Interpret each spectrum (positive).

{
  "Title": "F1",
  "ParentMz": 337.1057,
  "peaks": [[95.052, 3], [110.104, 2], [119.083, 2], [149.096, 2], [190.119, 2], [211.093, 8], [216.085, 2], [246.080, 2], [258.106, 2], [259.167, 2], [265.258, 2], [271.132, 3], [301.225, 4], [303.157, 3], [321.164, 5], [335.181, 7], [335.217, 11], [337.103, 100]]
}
Ion formula probably C18H18NaO5+. Another ion of the same compound would help confirm this. Retention 296 s.

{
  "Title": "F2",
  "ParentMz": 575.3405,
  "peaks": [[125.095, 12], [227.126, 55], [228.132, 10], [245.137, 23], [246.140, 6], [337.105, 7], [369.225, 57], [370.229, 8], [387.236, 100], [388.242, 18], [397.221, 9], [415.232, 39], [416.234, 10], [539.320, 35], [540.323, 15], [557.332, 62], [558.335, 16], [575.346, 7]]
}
Ion formula probably C29H51O11+. Retention 306 s.
Peak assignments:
575.346 = C29H51O11+ (precursor)
557.332 = C29H49O10+ (H2O lost)
539.320 = C29H47O9+ (2 H2O lost)
415.232 = C21H35O8+ (C8H16O3 lost)
397.221 = C21H33O7+ (C8H18O4 lost)
387.236 = C20H35O7+ (C9H16O4 lost)
369.225 = C20H33O6+
245.137 = C12H21O5+
227.126 = C12H19O4+
125.095 = C8H13O+

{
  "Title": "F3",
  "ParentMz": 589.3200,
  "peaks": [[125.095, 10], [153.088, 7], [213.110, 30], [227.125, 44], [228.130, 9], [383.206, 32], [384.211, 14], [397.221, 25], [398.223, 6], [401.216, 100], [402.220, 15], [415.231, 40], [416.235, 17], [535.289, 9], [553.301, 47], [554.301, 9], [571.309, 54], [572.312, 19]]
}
Ion formula probably C29H49O12+. Retention 300 s.
Peak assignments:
571.309 = C29H47O11+ (H2O lost)
553.301 = C29H45O10+ (2 H2O lost)
535.289 = C29H43O9+ (3 H2O lost)
415.231 = C21H35O8+ (C8H14O4 lost)
401.216 = C20H33O8+ (C9H16O4 lost)
397.221 = C21H33O7+ (C8H16O5 lost)
383.206 = C20H31O7+
227.125 = C12H19O4+
213.110 = C11H17O4+
153.088 = C9H13O2+
125.095 = C8H13O+

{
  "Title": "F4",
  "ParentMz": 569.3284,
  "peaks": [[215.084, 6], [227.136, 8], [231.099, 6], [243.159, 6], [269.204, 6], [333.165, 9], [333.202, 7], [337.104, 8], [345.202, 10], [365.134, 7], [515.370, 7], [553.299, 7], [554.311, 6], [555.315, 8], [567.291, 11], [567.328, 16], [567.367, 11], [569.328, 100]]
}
Ion formula probably C28H50NaO10+. Another ion of the same compound would help confirm this. Retention 300 s.

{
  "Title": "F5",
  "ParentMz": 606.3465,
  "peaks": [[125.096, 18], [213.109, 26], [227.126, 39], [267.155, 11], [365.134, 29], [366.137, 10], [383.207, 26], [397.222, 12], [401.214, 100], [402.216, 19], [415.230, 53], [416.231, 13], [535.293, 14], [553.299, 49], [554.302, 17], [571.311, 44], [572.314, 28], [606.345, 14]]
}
Ion formula probably C29H52NO12+. Confidence 0.82. Retention 301 s.
Peak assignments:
606.345 = C29H52NO12+ (precursor)
571.311 = C29H47O11+ (H2O + NH3 lost)
553.299 = C29H45O10+ (2 H2O + NH3 lost)
415.230 = C21H35O8+ (C8H17NO4 lost)
401.214 = C20H33O8+
397.222 = C21H33O7+
383.207 = C20H31O7+
267.155 = C15H23O4+
227.126 = C12H19O4+
213.109 = C11H17O4+
125.096 = C8H13O+

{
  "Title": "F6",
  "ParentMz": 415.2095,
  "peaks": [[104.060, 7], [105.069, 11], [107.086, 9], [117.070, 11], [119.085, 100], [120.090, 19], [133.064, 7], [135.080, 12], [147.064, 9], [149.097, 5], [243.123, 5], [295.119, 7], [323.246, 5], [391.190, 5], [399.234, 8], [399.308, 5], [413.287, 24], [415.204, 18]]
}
Likely formula C22H32O6 ([M+Na]+, ion C22H32NaO6+). Confidence 0.79. Retention 308 s.
Peak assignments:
415.204 = C22H32NaO6+ (precursor)
295.119 = C15H19O6+ (C7H13Na lost)
243.123 = C12H19O5+ (C10H13NaO lost)
147.064 = C6H11O4+
135.080 = C9H11O+
133.064 = C9H9O+
119.085 = C9H11+
117.070 = C9H9+
107.086 = C8H11+
105.069 = C8H9+
Ranked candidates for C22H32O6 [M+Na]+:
CC(=O)OC1(C)C(OC(=O)C2(C)OC2C)CCC2(C)CC(=O)C(=C(C)C)CC21: 0.43
none of these: 0.57

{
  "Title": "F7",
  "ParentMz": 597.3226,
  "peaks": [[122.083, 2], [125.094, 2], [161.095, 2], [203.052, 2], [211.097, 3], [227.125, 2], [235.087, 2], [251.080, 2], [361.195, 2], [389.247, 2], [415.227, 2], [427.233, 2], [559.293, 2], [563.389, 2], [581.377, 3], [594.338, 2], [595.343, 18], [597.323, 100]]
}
The ion is C29H50NaO11+. Another ion of the same compound would help confirm this. Retention 306 s.

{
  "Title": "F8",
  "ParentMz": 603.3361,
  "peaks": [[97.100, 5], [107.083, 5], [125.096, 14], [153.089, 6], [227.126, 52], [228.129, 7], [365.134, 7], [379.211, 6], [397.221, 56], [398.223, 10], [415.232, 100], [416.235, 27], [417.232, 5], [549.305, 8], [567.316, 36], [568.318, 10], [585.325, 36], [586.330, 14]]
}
Ion formula probably C30H51O12+. Retention 312 s.
Peak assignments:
585.325 = C30H49O11+ (H2O lost)
567.316 = C30H47O10+ (2 H2O lost)
549.305 = C30H45O9+ (3 H2O lost)
417.232 = C17H37O11+ (C13H14O lost)
415.232 = C21H35O8+ (C9H16O4 lost)
397.221 = C21H33O7+
379.211 = C21H31O6+
227.126 = C12H19O4+
153.089 = C9H13O2+
125.096 = C8H13O+
107.083 = C8H11+
97.100 = C7H13+

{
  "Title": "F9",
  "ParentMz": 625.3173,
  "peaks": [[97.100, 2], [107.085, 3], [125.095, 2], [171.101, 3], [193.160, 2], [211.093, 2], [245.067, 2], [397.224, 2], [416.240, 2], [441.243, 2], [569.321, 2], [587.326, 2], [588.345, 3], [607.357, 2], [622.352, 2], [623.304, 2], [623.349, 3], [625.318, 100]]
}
Ion formula probably C30H50NaO12+. Retention 312 s.
Peak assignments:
625.318 = C30H50NaO12+ (precursor)
569.321 = C28H50NaO10+ (C2O2 lost)
397.224 = C21H33O7+
171.101 = C9H15O3+
125.095 = C8H13O+
107.085 = C8H11+
97.100 = C7H13+

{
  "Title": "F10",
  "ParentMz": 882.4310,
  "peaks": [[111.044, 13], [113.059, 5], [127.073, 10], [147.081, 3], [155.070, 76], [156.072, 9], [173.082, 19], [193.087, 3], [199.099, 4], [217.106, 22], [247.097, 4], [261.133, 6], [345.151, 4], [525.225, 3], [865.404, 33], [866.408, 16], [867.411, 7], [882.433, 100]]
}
Likely formula C40H64O20 ([M+NH4]+, ion C40H68NO20+). Confidence 0.88. Retention 316 s.
Peak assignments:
882.433 = C40H68NO20+ (precursor)
865.404 = C40H65O20+ (NH3 lost)
525.225 = C26H37O11+
345.151 = C16H25O8+
261.133 = C12H21O6+
247.097 = C14H15O4+
217.106 = C10H17O5+
173.082 = C8H13O4+
155.070 = C8H11O3+
127.073 = C7H11O2+
113.059 = C6H9O2+
111.044 = C6H7O2+

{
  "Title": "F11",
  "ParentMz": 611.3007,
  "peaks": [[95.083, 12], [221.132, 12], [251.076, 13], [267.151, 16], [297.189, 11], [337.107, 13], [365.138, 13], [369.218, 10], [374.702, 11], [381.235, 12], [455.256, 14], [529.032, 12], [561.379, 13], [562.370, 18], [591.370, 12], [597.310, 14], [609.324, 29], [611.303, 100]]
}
The ion is C29H48NaO12+. Class: Glycerolipids. Another ion of the same compound would help confirm this. Confidence 0.97. Retention 302 s.
Peak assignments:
611.303 = C29H48NaO12+ (precursor)
455.256 = C22H40NaO8+ (C7H8O4 lost)
381.235 = C23H34NaO3+
337.107 = C11H22NaO10+
297.189 = C13H29O7+
251.076 = C9H15O8+
221.132 = C17H17+

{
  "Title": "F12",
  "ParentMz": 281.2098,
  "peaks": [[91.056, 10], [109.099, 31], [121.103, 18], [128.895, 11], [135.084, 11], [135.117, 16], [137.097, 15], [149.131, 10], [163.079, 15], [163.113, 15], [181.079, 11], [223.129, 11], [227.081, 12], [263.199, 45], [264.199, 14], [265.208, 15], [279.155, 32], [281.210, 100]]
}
Ion formula probably C17H29O3+. Retention 315 s.

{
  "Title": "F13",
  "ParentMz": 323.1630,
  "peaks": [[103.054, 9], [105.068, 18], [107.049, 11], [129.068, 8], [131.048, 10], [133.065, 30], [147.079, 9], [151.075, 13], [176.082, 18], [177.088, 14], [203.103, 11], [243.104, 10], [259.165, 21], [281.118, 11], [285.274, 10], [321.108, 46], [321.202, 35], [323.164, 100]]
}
Ion formula probably C21H23O3+. A better scan would help confirm this. Retention 314 s.

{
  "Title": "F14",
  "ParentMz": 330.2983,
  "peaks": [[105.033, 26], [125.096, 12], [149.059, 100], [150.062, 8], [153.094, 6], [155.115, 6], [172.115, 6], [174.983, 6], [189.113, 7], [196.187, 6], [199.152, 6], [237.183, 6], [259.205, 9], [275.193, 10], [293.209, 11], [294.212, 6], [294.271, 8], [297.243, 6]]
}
Ion formula probably C19H40NO3+. A better scan would help confirm this. Retention 300 s.

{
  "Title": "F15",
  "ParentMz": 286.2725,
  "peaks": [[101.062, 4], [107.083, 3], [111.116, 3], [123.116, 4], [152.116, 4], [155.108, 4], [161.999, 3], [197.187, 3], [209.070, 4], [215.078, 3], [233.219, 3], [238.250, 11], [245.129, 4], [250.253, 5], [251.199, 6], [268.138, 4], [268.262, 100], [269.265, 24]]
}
Likely formula C17H35NO2 ([M+H]+, ion C17H36NO2+). Confidence 0.81. Retention 303 s.
Peak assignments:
268.262 = C17H34NO+ (H2O lost)
250.253 = C17H32N+ (2 H2O lost)
238.250 = C16H32N+ (CH4O2 lost)

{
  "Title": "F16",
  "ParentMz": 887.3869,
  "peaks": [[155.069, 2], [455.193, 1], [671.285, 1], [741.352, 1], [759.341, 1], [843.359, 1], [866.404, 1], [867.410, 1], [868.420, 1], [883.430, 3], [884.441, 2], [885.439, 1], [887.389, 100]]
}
The ion is C40H64NaO20+. Another ion of the same compound would help confirm this. Retention 316 s.

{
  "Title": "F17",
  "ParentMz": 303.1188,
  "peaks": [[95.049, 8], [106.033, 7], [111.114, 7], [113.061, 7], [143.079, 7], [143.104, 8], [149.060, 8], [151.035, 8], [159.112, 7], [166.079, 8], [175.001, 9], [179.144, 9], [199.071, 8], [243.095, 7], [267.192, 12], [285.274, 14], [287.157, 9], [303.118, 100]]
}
Ion formula probably C15H20NaO5+. Another ion of the same compound would help confirm this. Retention 298 s.

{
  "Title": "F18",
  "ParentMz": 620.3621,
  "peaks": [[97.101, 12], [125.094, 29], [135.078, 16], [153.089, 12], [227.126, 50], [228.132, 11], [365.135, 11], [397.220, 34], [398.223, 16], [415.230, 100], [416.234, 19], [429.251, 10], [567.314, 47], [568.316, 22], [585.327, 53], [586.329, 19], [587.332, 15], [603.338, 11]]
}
Ion formula probably C30H54NO12+. Retention 312 s.
Peak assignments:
603.338 = C30H51O12+ (NH3 lost)
585.327 = C30H49O11+ (H2O + NH3 lost)
567.314 = C30H47O10+ (2 H2O + NH3 lost)
429.251 = C22H37O8+ (C8H17NO4 lost)
415.230 = C21H35O8+
397.220 = C21H33O7+
227.126 = C12H19O4+
153.089 = C9H13O2+
135.078 = C9H11O+
125.094 = C8H13O+
97.101 = C7H13+

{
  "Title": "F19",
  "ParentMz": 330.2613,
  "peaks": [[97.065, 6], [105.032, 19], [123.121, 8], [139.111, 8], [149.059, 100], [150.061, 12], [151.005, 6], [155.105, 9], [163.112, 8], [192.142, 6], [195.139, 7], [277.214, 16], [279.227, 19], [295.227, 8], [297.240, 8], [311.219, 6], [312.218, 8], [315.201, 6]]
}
Ion formula probably C18H36NO4+. A better scan would help confirm this. Confidence 0.77. Retention 313 s.
Peak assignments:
295.227 = C18H31O3+ (H2O + NH3 lost)
277.214 = C18H29O2+ (2 H2O + NH3 lost)
163.112 = C11H15O+ (C7H21NO3 lost)
155.105 = C9H15O2+ (C9H21NO2 lost)
149.059 = C9H9O2+ (C9H27NO2 lost)
139.111 = C9H15O+ (C9H21NO3 lost)
105.032 = C7H5O+
97.065 = C6H9O+

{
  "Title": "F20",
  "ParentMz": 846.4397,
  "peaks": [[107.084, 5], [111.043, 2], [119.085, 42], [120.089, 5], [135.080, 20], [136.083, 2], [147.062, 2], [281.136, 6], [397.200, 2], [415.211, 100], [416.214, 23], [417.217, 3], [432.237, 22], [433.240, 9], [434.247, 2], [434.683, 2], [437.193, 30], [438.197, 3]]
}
Ion formula probably C48H64NO12+. Another ion of the same compound would help confirm this. Confidence 0.75. Retention 310 s.
Peak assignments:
281.136 = C15H21O5+
135.080 = C9H11O+
119.085 = C9H11+
107.084 = C8H11+

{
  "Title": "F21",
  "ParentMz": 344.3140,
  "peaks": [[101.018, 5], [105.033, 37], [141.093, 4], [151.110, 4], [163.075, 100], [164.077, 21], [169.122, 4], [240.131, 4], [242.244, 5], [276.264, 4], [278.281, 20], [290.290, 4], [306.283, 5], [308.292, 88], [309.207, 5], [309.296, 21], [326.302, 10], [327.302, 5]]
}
Likely formula C20H41NO3 ([M+H]+, ion C20H42NO3+). Retention 314 s.

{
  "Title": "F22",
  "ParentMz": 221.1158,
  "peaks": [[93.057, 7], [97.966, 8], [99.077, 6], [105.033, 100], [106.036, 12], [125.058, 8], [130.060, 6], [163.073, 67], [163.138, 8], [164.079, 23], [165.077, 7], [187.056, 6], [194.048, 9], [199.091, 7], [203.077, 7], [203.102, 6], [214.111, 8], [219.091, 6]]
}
Ion formula probably C13H17O3+. A better scan would help confirm this. Confidence 0.73. Retention 316 s.
Peak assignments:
163.073 = C10H11O2+ (C3H6O lost)
125.058 = C7H9O2+ (C6H8O lost)
105.033 = C7H5O+ (C6H12O2 lost)

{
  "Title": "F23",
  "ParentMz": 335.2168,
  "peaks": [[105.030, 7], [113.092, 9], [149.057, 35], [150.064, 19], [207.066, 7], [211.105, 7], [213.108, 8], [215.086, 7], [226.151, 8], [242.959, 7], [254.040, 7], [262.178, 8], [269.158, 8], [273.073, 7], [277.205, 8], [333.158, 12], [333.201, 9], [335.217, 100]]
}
Ion formula probably C18H32NaO4+. Another ion of the same compound would help confirm this. Retention 314 s.

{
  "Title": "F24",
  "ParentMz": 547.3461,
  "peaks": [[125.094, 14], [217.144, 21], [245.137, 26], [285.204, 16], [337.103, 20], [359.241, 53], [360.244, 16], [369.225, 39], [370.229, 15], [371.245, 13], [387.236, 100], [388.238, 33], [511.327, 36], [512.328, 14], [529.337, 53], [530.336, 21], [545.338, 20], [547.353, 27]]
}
Ion formula probably C28H51O10+. Retention 299 s.
Peak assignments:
529.337 = C28H49O9+ (H2O lost)
511.327 = C28H47O8+ (2 H2O lost)
387.236 = C20H35O7+ (C8H16O3 lost)
369.225 = C20H33O6+ (C8H18O4 lost)
359.241 = C19H35O6+ (C9H16O4 lost)
285.204 = C16H29O4+
245.137 = C12H21O5+
217.144 = C11H21O4+
125.094 = C8H13O+

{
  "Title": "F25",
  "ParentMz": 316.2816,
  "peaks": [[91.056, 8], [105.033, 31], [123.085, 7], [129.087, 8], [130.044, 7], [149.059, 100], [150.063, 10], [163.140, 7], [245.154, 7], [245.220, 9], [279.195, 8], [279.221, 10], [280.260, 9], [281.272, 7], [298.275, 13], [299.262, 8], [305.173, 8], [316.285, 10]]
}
The ion is C18H38NO3+. A better scan would help confirm this. Retention 297 s.

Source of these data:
Organism: Homo sapiens
Instrument: maXis
Material: skin swab
Dataset: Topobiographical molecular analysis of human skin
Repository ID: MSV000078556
